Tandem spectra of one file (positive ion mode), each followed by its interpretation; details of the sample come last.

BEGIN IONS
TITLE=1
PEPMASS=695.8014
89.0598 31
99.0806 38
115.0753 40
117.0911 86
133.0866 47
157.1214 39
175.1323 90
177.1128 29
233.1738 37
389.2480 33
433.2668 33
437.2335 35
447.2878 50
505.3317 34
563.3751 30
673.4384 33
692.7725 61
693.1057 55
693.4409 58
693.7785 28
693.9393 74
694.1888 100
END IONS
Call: Small ions: 89.0598 C4H9O2+. Often a marker: 89.0598 (polyethylene glycol unit); isomers are possible. Eluted at 9.3 min.

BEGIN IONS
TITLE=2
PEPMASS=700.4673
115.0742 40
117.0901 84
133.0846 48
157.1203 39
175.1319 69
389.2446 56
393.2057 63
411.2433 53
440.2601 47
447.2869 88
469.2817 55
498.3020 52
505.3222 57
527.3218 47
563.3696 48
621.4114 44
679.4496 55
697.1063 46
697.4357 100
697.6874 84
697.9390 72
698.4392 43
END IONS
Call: Unknown. Eluted at 9.5 min.

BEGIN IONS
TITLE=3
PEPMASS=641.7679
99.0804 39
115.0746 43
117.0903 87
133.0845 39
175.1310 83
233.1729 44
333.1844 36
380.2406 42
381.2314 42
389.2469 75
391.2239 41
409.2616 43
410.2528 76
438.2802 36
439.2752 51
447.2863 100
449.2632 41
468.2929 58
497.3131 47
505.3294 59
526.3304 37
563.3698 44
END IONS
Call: No annotation. Eluted at 9.6 min.

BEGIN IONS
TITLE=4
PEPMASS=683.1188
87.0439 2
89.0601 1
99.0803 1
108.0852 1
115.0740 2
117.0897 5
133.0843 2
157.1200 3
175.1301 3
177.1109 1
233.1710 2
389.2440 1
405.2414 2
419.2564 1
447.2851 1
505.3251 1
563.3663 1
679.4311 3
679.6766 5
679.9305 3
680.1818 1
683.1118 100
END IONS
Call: Small ions: 89.0601 C4H9O2+, 87.0439 C4H7O2+. Often a marker: 89.0601 (polyethylene glycol unit); isomers are possible. Eluted at 9.7 min.

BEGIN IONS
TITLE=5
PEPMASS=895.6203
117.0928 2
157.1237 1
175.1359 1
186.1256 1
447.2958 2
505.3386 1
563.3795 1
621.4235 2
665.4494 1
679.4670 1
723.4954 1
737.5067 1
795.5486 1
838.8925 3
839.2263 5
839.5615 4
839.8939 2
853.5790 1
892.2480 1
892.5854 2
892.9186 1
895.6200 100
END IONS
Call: Precursor loses C4H8 to 839.5615. Small ions: 157.1237 C9H17O2+. Eluted at 9.8 min.

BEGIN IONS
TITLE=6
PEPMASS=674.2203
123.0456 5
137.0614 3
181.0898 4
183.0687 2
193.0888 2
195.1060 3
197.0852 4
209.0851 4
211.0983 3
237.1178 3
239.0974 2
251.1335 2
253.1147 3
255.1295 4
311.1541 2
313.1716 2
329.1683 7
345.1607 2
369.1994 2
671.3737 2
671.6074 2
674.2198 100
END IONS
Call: Small ions: 137.0614 C8H9O2+, 123.0456 C7H7O2+. Eluted at 11.9 min.

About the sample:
Sample origin: Mus musculus
Instrument: maXis
Preparation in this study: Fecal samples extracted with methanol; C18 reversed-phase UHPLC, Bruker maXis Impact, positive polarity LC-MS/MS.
Extract: methanol
Material: feces
Method: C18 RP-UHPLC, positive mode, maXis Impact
Title: SEED Mouse Fecal
